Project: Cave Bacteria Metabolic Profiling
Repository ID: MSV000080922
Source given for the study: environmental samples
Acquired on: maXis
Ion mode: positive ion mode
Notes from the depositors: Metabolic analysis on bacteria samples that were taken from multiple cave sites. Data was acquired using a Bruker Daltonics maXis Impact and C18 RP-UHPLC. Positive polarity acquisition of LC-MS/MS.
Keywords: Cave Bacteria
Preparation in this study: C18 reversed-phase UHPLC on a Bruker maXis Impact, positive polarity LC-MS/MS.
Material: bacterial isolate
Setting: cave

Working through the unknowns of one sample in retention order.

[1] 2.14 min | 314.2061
86.0946 (626), 111.0543 (587, C5H7N2O+), 116.0694 (806, C5H10NO2+), 129.1008 (941, C6H13N2O+), 130.0635 (465, C9H8N+), 138.0653 (463, C6H8N3O+), 168.1129 (422, C8H14N3O+), 169.1314 (534), 173.1276 (999, C8H17N2O2+), 215.1377 (450, C10H19N2O3+ (C5H9NO lost))
Result: Likely formula C15H27N3O4 ([M+H]+, ion C15H28N3O4+). This scan alone may not settle the call.

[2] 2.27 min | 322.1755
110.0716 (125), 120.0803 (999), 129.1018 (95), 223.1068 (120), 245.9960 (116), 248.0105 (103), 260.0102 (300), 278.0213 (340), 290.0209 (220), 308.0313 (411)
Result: Likely formula C16H23N3O4 ([M+H]+, ion C16H24N3O4+). Much of the strong signal is not assigned to this ion.

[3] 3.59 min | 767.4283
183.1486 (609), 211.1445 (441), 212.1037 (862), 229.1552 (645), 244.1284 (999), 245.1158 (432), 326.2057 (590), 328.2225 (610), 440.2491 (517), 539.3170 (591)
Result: Formula: undetermined. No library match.

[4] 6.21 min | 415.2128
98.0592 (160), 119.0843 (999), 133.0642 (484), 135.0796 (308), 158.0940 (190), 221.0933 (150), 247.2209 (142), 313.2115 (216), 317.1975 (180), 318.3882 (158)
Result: Tentative composition C24H31O6+. Much of the strong signal is not assigned to this ion.
